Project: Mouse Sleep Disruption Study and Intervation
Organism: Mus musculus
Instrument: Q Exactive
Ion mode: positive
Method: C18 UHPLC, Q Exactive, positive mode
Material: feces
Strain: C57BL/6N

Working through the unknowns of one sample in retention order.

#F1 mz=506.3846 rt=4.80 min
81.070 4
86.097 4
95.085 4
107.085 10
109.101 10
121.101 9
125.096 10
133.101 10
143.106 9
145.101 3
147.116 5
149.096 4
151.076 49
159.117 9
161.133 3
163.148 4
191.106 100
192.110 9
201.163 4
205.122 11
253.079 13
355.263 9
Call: Ion C30H52NO5+, likely [M+NH4]+ of C30H48O5; structure open. Confidence 0.84.
Peaks:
m/z 81.070 C6H9+
m/z 95.085 C7H11+
m/z 107.085 C8H11+
m/z 109.101 C8H13+
m/z 121.101 C9H13+
m/z 125.096 C8H13O+
m/z 133.101 C10H13+
m/z 143.106 C8H15O2+
m/z 147.116 C11H15+
m/z 149.096 C10H13O+
m/z 151.076 C9H11O2+
m/z 159.117 C12H15+
m/z 191.106 C12H15O2+
m/z 205.122 C13H17O2+

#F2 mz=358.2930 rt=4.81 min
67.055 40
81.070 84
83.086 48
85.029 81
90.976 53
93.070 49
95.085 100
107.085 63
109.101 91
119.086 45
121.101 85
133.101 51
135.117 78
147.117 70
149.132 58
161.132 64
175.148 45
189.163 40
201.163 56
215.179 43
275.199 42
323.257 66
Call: Ion formula probably C20H40NO4+. This scan alone may not settle the call. Confidence 0.83.
Peaks:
m/z 67.055 C5H7+
m/z 81.070 C6H9+
m/z 83.086 C6H11+
m/z 85.029 C4H5O2+
m/z 93.070 C7H9+
m/z 95.085 C7H11+
m/z 107.085 C8H11+
m/z 109.101 C8H13+
m/z 119.086 C9H11+
m/z 121.101 C9H13+
m/z 133.101 C10H13+
m/z 135.117 C10H15+
m/z 147.117 C11H15+
m/z 149.132 C11H17+
m/z 161.132 C12H17+
m/z 175.148 C13H19+
m/z 189.163 C14H21+
m/z 323.257 C20H35O3+ (loss of H2O + NH3)

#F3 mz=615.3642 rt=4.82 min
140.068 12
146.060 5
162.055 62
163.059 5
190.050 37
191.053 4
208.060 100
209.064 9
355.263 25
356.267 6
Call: Ion formula probably C34H51N2O8+. Class: Steroids and steroid derivatives. Confidence 0.65.
Peaks:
m/z 146.060 C9H8NO+
m/z 162.055 C9H8NO2+
m/z 190.050 C10H8NO3+
m/z 208.060 C10H10NO4+
m/z 355.263 C24H35O2+

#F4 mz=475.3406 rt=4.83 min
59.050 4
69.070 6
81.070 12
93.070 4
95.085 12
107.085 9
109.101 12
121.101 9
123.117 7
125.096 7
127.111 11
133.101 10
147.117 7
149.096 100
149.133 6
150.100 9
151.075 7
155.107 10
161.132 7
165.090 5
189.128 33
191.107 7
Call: Ion formula probably C29H47O5+. Confidence 0.78.
Peaks:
m/z 69.070 C5H9+
m/z 81.070 C6H9+
m/z 95.085 C7H11+
m/z 107.085 C8H11+
m/z 109.101 C8H13+
m/z 121.101 C9H13+
m/z 123.117 C9H15+
m/z 125.096 C8H13O+
m/z 127.111 C8H15O+
m/z 133.101 C10H13+
m/z 147.117 C11H15+
m/z 149.096 C10H13O+
m/z 149.133 C11H17+
m/z 151.075 C9H11O2+
m/z 155.107 C9H15O2+
m/z 161.132 C12H17+
m/z 165.090 C10H13O2+
m/z 189.128 C13H17O+
m/z 191.107 C12H15O2+

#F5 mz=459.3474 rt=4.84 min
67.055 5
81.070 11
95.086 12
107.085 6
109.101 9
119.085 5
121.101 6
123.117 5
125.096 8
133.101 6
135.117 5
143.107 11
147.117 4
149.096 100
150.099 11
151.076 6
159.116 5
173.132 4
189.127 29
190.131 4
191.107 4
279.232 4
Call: Ion formula C29H47O4+; adduct and structure open. This scan alone may not settle the call. Confidence 0.96.
Peaks:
m/z 67.055 C5H7+
m/z 81.070 C6H9+
m/z 95.086 C7H11+
m/z 107.085 C8H11+
m/z 109.101 C8H13+
m/z 119.085 C9H11+
m/z 121.101 C9H13+
m/z 123.117 C9H15+
m/z 125.096 C8H13O+
m/z 133.101 C10H13+
m/z 135.117 C10H15+
m/z 143.107 C8H15O2+
m/z 149.096 C10H13O+
m/z 151.076 C9H11O2+
m/z 159.116 C12H15+
m/z 189.127 C13H17O+

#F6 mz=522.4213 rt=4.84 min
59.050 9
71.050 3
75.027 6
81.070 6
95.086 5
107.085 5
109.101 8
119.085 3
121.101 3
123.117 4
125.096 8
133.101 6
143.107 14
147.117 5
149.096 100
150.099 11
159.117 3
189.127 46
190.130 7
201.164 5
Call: Low-mass fragments fit 147.117 C11H15+, 133.101 C10H13+, 109.101 C8H13+, 107.085 C8H11+, 95.086 C7H11+, 81.070 C6H9+, 59.050 C3H7O+.

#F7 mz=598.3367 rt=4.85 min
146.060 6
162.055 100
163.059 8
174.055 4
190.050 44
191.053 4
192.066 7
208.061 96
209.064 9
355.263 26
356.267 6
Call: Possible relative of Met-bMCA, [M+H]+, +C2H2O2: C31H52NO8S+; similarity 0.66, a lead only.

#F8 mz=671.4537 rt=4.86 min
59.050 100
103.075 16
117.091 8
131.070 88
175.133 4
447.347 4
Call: Ion formula probably C33H67O13+. Another ion of the same compound would help confirm this. Confidence 0.62.
Peaks:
m/z 59.050 C3H7O+
m/z 103.075 C5H11O2+
m/z 117.091 C6H13O2+
m/z 131.070 C6H11O3+
m/z 175.133 C9H19O3+

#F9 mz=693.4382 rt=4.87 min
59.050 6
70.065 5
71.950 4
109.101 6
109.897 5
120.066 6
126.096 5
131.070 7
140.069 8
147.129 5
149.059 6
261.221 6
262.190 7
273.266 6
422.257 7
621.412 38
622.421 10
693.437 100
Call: Low-mass fragments fit 109.101 C8H13+, 70.065 C4H8N+, 59.050 C3H7O+.

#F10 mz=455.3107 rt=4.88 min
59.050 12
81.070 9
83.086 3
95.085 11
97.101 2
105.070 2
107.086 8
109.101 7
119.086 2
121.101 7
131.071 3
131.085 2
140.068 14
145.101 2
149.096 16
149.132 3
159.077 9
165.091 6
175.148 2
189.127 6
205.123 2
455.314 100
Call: Low-mass fragments fit 149.132 C11H17+, 149.096 C10H13O+, 145.101 C11H13+, 131.085 C10H11+, 131.071 C6H11O3+, 121.101 C9H13+, 119.086 C9H11+, 109.101 C8H13+, 107.086 C8H11+, 105.070 C8H9+, 97.101 C7H13+, 95.085 C7H11+, 83.086 C6H11+, 81.070 C6H9+, 59.050 C3H7O+.

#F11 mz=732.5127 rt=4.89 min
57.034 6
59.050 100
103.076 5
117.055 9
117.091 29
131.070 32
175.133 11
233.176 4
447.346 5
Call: Ion formula probably C35H74NO14+. Confidence 0.57.
Peaks:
m/z 57.034 C3H5O+
m/z 59.050 C3H7O+
m/z 103.076 C5H11O2+
m/z 117.055 C5H9O3+
m/z 117.091 C6H13O2+
m/z 131.070 C6H11O3+
m/z 175.133 C9H19O3+
Possible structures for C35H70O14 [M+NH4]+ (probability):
10% CC(O)COC(C)COC(C)COC(C)COC(C)COC(C)COC(C)COC(C)COC(C)COC(C)COC(C)COCC(=O)O (in silico)
90% not listed

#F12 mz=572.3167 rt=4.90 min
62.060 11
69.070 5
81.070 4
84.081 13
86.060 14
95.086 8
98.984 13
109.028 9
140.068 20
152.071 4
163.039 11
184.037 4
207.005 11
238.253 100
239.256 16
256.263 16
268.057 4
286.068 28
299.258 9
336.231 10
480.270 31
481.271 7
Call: Low-mass fragments fit 95.086 C7H11+, 86.060 C4H8NO+, 84.081 C5H10N+, 62.060 C2H8NO+.

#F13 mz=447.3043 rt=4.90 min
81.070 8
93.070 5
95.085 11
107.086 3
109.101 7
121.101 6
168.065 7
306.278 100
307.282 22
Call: Low-mass fragments fit 121.101 C9H13+, 109.101 C8H13+, 95.085 C7H11+, 93.070 C7H9+, 81.070 C6H9+.

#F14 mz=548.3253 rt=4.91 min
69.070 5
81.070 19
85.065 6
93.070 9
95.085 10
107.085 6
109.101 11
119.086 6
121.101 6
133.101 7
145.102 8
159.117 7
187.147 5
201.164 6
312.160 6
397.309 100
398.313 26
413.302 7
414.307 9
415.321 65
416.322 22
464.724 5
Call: Ion C27H50NO8S+, likely [M+NH4]+ of C27H46O8S; structure open.

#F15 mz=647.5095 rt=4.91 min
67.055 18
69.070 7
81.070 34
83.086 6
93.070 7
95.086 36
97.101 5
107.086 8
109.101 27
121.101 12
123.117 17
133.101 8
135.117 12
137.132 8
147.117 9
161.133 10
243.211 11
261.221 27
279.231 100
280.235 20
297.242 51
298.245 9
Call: Ion formula probably C36H71O9+. Another ion of the same compound would help confirm this. Confidence 0.78.
Peaks:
m/z 67.055 C5H7+
m/z 69.070 C5H9+
m/z 81.070 C6H9+
m/z 83.086 C6H11+
m/z 93.070 C7H9+
m/z 95.086 C7H11+
m/z 97.101 C7H13+
m/z 107.086 C8H11+
m/z 109.101 C8H13+
m/z 121.101 C9H13+
m/z 123.117 C9H15+
m/z 133.101 C10H13+
m/z 135.117 C10H15+
m/z 137.132 C10H17+
m/z 147.117 C11H15+
m/z 161.133 C12H17+
m/z 243.211 C18H27+
m/z 261.221 C18H29O+
m/z 279.231 C18H31O2+
m/z 297.242 C18H33O3+

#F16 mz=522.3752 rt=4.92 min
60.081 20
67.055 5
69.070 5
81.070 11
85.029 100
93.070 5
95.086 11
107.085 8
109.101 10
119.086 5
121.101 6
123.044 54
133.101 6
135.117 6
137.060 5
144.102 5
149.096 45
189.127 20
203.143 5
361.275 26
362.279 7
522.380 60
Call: Ion C30H52NO6+, likely [M+H]+ of C30H51NO6; structure open. Confidence 0.82.
Peaks:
m/z 60.081 C3H10N+
m/z 67.055 C5H7+
m/z 69.070 C5H9+
m/z 81.070 C6H9+
m/z 85.029 C4H5O2+
m/z 93.070 C7H9+
m/z 95.086 C7H11+
m/z 107.085 C8H11+
m/z 109.101 C8H13+
m/z 119.086 C9H11+
m/z 121.101 C9H13+
m/z 123.044 C7H7O2+
m/z 133.101 C10H13+
m/z 135.117 C10H15+
m/z 137.060 C8H9O2+
m/z 144.102 C7H14NO2+
m/z 149.096 C10H13O+
m/z 189.127 C13H17O+
m/z 203.143 C14H19O+
m/z 361.275 C23H37O3+
m/z 522.380 C30H52NO6+ (precursor)
Possible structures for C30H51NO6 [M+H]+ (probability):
13% C[N+](C)(C)CC(CC(=O)[O-])OC(=O)CCCCCCCCCCCCCCCCc1cc(O)cc(O)c1 (in silico)
4% CC(CCCCCCCCCCCCCCc1cc(O)cc(O)c1)C(=O)OC(CC(=O)[O-])C[N+](C)(C)C (in silico)
83% not listed

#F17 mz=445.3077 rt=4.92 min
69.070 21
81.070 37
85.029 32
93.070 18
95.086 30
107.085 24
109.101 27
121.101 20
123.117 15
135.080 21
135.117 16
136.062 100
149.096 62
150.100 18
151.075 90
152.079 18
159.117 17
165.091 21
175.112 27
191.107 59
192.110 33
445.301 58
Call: Low-mass fragments fit 159.117 C12H15+, 135.117 C10H15+, 123.117 C9H15+, 121.101 C9H13+, 109.101 C8H13+, 107.085 C8H11+, 95.086 C7H11+, 93.070 C7H9+, 85.029 C4H5O2+, 81.070 C6H9+, 69.070 C5H9+.

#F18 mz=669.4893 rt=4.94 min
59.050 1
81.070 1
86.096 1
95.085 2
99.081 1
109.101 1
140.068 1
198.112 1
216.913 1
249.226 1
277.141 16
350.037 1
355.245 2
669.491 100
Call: Ion C36H70NaO9+, likely [M+Na]+ of C36H70O9; structure open. Another ion of the same compound would help confirm this. Confidence 0.86.
Peaks:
m/z 59.050 C3H7O+
m/z 81.070 C6H9+
m/z 95.085 C7H11+
m/z 99.081 C6H11O+
m/z 109.101 C8H13+
m/z 355.245 C18H36NaO5+
m/z 669.491 C36H70NaO9+ (precursor)

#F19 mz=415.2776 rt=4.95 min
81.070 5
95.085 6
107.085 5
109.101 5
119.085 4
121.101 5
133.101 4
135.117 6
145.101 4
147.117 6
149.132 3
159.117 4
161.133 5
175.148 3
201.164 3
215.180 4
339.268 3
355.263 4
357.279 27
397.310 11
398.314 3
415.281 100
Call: Low-mass fragments fit 161.133 C12H17+, 159.117 C12H15+, 149.132 C11H17+, 147.117 C11H15+, 145.101 C11H13+, 135.117 C10H15+, 133.101 C10H13+, 121.101 C9H13+, 119.085 C9H11+, 109.101 C8H13+, 107.085 C8H11+, 95.085 C7H11+, 81.070 C6H9+.

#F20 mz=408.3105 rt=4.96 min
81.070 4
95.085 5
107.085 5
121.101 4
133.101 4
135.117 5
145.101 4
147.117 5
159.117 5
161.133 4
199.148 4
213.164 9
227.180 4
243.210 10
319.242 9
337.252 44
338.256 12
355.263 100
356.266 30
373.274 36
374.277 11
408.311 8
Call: [M+NH4]+ of C24H38O4; a weak lead is 7alpha-hydroxy-3-oxo-5beta-cholan-24-oate, CC(CCC(=O)O)C1CCC2C3C(O)CC4CC(=O)CCC4(C)C3CCC12C or something close to it. Class: Steroids and steroid derivatives. Confidence 0.68.
Peaks:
m/z 95.085 C7H11+
m/z 107.085 C8H11+
m/z 121.101 C9H13+
m/z 133.101 C10H13+
m/z 135.117 C10H15+
m/z 147.117 C11H15+
m/z 159.117 C12H15+
m/z 161.133 C12H17+
m/z 213.164 C16H21+
m/z 243.210 C18H27+
m/z 319.242 C24H31+ (loss of H11NO4)
m/z 337.252 C24H33O+ (loss of H9NO3)
m/z 355.263 C24H35O2+ (loss of 2 H2O + NH3)
m/z 373.274 C24H37O3+ (loss of H2O + NH3)
m/z 408.311 C24H42NO4+ (precursor)
Possible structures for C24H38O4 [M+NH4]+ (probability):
30% Apocholic acid, CC(CCC(=O)O)C1CCC2=C3CCC4CC(O)CCC4(C)C3CC(O)C21C
12% 7alpha-hydroxy-3-oxo-5beta-cholan-24-oate, CC(CCC(=O)O)C1CCC2C3C(O)CC4CC(=O)CCC4(C)C3CCC12C
58% not listed

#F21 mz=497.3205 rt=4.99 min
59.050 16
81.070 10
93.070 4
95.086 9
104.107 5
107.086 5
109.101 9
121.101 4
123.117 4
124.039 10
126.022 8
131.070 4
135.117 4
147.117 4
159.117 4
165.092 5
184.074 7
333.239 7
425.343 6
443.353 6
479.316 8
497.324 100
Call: Low-mass fragments fit 159.117 C12H15+, 147.117 C11H15+, 135.117 C10H15+, 123.117 C9H15+, 121.101 C9H13+, 109.101 C8H13+, 107.086 C8H11+, 104.107 C5H14NO+, 95.086 C7H11+, 93.070 C7H9+, 81.070 C6H9+, 59.050 C3H7O+.

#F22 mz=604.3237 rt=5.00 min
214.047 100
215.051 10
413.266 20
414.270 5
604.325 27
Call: Ion formula probably C34H47NNaO7+. Confidence 0.64.
Peaks:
m/z 214.047 C10H9NNaO3+
m/z 604.325 C34H47NNaO7+ (precursor)
Possible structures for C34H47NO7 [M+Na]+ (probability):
23% CC(CCC(=O)O)C1CCC2C3C(O)CC4CC(OC(=O)CC5C(=O)Nc6ccccc65)CCC4(C)C3CC(O)C12C (in silico)
77% not listed
